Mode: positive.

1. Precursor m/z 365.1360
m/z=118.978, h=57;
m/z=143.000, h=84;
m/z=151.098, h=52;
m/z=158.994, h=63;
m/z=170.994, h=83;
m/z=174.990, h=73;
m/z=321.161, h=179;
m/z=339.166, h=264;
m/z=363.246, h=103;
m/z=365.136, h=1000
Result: Tentative composition C20H22NaO5+. This scan alone may not settle the call. Eluted at 6.4 min.

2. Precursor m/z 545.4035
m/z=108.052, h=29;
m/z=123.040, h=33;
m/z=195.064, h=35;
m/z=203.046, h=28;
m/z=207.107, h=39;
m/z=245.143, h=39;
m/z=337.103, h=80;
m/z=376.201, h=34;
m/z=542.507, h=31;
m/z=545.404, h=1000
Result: Tentative composition C28H58NaO8+. Another ion of the same compound would help confirm this. Eluted at 6.5 min.

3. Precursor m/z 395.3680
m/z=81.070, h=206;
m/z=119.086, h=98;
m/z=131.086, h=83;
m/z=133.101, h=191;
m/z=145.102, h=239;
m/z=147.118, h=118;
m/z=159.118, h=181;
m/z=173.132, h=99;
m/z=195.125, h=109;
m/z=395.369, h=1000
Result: Ion C29H47+, likely [M+H-2H2O]+ of C29H50O2; structure open. Likely class: Steroids and steroid derivatives. Eluted at 6.5 min.
Peak formulas, by exact mass: 395.369 = precursor; 173.132 = C13H17+; 145.102 = C11H13+; 133.101 = C10H13+; 131.086 = C10H11+; 119.086 = C9H11+; 81.070 = C6H9+

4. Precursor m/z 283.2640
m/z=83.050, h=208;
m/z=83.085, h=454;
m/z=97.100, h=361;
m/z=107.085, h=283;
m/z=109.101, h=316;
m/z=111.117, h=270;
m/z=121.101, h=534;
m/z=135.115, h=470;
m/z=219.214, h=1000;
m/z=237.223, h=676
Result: Composition C18H35O2+; not identified further. Likely class: Fatty Acyls. Eluted at 6.5 min.
Peak formulas, by exact mass: 237.223 = C16H29O+ (loss of C2H6O); 121.101 = C9H13+; 111.117 = C8H15+; 109.101 = C8H13+; 107.085 = C8H11+; 97.100 = C7H13+; 83.085 = C6H11+; 83.050 = C5H7O+

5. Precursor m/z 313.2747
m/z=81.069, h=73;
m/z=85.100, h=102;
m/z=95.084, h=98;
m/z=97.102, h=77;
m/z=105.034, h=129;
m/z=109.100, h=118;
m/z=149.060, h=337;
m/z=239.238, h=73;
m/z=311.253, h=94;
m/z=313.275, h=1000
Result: Composition C19H37O3+; not identified further. Eluted at 6.5 min.

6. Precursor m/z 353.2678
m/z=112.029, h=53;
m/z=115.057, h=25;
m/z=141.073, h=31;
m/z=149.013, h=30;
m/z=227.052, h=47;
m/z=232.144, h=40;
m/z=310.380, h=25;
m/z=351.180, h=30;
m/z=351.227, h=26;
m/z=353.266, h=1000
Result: Tentative composition C19H38NaO4+. Another ion of the same compound would help confirm this. Eluted at 6.6 min.

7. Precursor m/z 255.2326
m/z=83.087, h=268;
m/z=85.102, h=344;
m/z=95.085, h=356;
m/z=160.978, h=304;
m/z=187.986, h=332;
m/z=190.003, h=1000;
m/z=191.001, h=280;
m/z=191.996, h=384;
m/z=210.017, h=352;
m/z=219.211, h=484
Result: Composition C16H31O2+; not identified further. Some main peaks are unassigned, so the spectrum may be mixed. Eluted at 6.6 min.

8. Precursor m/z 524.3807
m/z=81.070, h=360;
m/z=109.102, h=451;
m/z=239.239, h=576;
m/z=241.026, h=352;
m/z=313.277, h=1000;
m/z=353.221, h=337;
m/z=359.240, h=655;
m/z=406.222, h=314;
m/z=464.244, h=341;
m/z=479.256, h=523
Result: Tentative composition C26H54NO9+. Some main peaks are unassigned, so the spectrum may be mixed. Eluted at 6.7 min.

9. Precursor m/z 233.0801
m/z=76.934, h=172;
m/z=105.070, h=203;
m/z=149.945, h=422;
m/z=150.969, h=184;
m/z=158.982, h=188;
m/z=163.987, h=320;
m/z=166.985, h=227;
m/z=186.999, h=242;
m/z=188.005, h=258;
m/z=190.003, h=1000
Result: Low-mass fragments fit 105.070 C8H9+. No confident formula. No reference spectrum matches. Eluted at 6.7 min.

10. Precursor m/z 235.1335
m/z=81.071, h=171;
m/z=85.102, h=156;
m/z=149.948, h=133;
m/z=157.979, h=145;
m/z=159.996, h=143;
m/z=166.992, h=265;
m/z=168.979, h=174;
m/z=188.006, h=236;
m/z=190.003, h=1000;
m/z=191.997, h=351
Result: Tentative composition C14H19O3+. This scan alone may not settle the call. Some main peaks are unassigned, so the spectrum may be mixed. Eluted at 6.7 min.

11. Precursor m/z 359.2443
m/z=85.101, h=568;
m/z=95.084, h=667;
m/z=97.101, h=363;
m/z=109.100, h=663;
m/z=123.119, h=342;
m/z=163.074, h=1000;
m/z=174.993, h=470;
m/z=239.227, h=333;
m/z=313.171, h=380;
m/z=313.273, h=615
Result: Low-mass fragments fit 97.101 C7H13+, 85.101 C6H13+. No confident formula. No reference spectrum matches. Eluted at 6.7 min.

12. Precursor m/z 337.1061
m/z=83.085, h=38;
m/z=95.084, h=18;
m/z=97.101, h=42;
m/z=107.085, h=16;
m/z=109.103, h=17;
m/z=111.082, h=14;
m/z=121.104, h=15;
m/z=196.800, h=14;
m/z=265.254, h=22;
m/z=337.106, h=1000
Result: Tentative composition C18H18NaO5+. Eluted at 6.8 min.

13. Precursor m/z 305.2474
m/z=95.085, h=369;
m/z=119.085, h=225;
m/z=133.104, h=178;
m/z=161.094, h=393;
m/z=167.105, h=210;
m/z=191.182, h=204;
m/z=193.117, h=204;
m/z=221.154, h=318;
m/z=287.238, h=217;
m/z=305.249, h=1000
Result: Composition C20H33O2+; not identified further. Eluted at 6.8 min.

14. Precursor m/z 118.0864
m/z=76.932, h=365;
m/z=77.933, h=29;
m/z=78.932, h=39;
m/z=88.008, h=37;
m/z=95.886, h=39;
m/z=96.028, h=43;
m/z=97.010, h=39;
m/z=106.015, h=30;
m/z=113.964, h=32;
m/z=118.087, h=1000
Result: Tentative composition C5H12NO2+. Eluted at 6.8 min.

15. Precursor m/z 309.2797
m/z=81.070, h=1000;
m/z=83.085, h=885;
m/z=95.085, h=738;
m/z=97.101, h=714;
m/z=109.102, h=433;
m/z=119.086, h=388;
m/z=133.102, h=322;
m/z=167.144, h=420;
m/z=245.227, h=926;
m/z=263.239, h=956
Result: Composition C20H37O2+; not identified further. Eluted at 6.8 min.

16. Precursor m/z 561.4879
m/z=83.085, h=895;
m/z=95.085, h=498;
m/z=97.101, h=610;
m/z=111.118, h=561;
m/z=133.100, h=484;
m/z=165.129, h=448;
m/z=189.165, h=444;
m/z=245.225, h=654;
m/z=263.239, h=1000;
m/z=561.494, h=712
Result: Low-mass fragments fit 111.118 C8H15+, 97.101 C7H13+, 95.085 C7H11+, 83.085 C6H11+. No confident formula. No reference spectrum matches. Eluted at 6.8 min.

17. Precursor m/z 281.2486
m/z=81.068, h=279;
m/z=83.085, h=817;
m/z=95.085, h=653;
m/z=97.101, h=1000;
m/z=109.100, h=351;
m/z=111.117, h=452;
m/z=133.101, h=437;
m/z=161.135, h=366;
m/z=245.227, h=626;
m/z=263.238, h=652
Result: Ion C18H33O2+, likely [M+H]+ of C18H32O2; structure open. Likely class: Fatty Acyls. Eluted at 6.9 min.
Peak formulas, by exact mass: 263.238 = C18H31O+ (loss of H2O); 245.227 = C18H29+ (loss of 2 H2O); 133.101 = C10H13+; 111.117 = C8H15+; 97.101 = C7H13+; 95.085 = C7H11+; 83.085 = C6H11+

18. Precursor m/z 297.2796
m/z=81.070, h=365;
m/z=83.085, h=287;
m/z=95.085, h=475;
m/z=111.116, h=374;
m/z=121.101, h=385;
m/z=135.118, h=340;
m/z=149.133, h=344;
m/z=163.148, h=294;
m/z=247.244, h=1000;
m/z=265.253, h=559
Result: Composition C19H37O2+; not identified further. Likely class: Fatty Acyls. Eluted at 6.9 min.
Peak formulas, by exact mass: 265.253 = C18H33O+ (loss of CH4O); 163.148 = C12H19+; 149.133 = C11H17+; 121.101 = C9H13+; 111.116 = C8H15+; 95.085 = C7H11+; 83.085 = C6H11+; 81.070 = C6H9+

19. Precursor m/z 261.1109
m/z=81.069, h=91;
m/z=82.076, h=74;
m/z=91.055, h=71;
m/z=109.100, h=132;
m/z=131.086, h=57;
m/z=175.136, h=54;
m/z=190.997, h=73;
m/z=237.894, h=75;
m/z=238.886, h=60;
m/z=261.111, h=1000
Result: Tentative composition C13H18NaO4+. This scan alone may not settle the call. Eluted at 6.9 min.

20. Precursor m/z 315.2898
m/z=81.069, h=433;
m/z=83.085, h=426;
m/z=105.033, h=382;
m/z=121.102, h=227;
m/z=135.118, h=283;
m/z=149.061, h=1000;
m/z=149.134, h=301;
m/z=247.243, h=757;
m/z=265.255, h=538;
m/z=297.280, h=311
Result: Ion C19H39O3+, likely [M+H]+ of C19H38O3; structure open. Likely class: Fatty Acyls. Eluted at 6.9 min.
Peak formulas, by exact mass: 297.280 = C19H37O2+ (loss of H2O); 247.243 = C18H31+ (loss of CH8O3); 149.134 = C11H17+; 135.118 = C10H15+; 121.102 = C9H13+; 83.085 = C6H11+; 81.069 = C6H9+
Chance of each structure for C19H38O3 [M+H]+: methyl 8-hydroxyoctadecanoate, CCCCCCCCCCC(O)CCCCCCC(=O)OC, p=0.06; methyl (9R)-9-hydroxyoctadecanoate, CCCCCCCCCC(O)CCCCCCCC(=O)OC, p=0.04; methyl 13-hydroxyoctadecanoate, CCCCCC(O)CCCCCCCCCCCC(=O)OC, p=0.03; Octadecanoic acid, 7-hydroxy-, methyl ester, CCCCCCCCCCCC(O)CCCCCC(=O)OC, p=0.03; something else, p=0.84

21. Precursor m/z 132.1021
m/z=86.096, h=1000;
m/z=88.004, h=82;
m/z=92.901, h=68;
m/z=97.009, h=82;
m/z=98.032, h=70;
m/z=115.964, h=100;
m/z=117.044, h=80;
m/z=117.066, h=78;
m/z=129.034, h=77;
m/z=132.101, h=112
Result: Ion C6H14NO2+, likely [M+H]+ of C6H13NO2; structure open. Likely class: Carboxylic acids and derivatives. This scan alone may not settle the call. Eluted at 7.0 min.
Peak formulas, by exact mass: 132.101 = precursor; 86.096 = C5H12N+ (loss of CH2O2)
Chance of each structure for C6H13NO2 [M+H]+: Leucine, CC(C)CC(N)C(=O)O, p=0.12; Isoleucine, CCC(C)C(N)C(=O)O, p=0.06; Norleucine, CCCCC(N)C(=O)O, p=0.04; something else, p=0.78

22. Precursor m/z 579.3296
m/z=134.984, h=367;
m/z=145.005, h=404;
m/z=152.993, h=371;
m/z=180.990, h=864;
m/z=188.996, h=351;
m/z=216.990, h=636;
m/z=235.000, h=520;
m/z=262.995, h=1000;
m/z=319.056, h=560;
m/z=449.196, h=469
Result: Tentative composition C28H52O10P+. Eluted at 7.0 min.
Peak formulas, by exact mass: 449.196 = C20H34O9P+; 262.995 = C8H8O8P+; 235.000 = C7H8O7P+; 216.990 = C7H6O6P+; 188.996 = C6H6O5P+; 180.990 = C4H6O6P+; 145.005 = C5H6O3P+; 134.984 = C3H4O4P+

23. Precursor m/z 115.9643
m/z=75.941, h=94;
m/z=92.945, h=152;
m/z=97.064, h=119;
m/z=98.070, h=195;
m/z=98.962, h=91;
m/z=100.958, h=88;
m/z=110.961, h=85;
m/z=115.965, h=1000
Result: Likely inorganic or metal-containing ion. Eluted at 7.0 min.

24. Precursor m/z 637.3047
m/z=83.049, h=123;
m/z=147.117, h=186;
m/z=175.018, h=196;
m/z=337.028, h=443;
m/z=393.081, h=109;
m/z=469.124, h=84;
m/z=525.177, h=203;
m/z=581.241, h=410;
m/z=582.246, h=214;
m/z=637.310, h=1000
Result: Precursor loses C4H8 to 581.241. Low-mass fragments fit 147.117 C11H15+, 83.049 C5H7O+. No confident formula. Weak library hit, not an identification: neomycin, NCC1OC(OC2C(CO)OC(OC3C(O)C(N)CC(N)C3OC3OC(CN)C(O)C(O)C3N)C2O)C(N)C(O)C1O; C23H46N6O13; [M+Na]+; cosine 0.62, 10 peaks. Eluted at 7.1 min.

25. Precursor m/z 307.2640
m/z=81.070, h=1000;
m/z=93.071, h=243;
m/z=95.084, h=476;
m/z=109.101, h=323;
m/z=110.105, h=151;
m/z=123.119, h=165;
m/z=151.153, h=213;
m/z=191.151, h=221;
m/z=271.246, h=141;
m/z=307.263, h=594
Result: Composition C20H35O2+; not identified further. Eluted at 7.1 min.

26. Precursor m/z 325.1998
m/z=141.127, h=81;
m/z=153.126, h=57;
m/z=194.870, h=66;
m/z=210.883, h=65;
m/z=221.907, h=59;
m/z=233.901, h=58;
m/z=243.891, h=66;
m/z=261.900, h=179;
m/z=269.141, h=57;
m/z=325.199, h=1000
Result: No confident formula. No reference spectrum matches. Eluted at 7.1 min.

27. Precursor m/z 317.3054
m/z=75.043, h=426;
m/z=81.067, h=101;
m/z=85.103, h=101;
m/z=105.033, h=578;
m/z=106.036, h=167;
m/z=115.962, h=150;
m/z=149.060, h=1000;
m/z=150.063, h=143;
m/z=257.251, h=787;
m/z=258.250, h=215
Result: Tentative composition C19H41O3+. This scan alone may not settle the call. Eluted at 7.1 min.

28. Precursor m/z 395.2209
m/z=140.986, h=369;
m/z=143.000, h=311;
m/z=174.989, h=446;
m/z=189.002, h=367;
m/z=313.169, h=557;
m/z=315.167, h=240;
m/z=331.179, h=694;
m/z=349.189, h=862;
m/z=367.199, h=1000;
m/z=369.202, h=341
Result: Reads as iron adduct ion (FeC17H38N3O2Na+). Eluted at 7.2 min.

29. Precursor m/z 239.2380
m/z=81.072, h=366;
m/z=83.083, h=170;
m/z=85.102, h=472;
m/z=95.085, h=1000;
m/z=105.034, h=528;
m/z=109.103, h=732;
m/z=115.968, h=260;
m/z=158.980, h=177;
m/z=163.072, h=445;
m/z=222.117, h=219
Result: Tentative composition C16H31O+. Possibly formed in the source. Some main peaks are unassigned, so the spectrum may be mixed. Eluted at 7.2 min.

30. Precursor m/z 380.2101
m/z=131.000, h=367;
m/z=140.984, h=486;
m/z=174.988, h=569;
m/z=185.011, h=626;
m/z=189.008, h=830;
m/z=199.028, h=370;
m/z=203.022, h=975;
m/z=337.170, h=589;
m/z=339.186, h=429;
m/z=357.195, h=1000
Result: Likely metal adduct ion. Eluted at 7.3 min.

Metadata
Source: Homo sapiens
Mass spectrometer: maXis
Treatment: antibiotic use: <1 week
Cesarean delivery: No
Material: stool
Extract: 90% ethanol
Clinical group: rotavirus vaccine responder
Title: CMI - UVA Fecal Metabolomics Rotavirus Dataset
Keywords: CMI, GNPS, Fecal, Metabolomics
Repository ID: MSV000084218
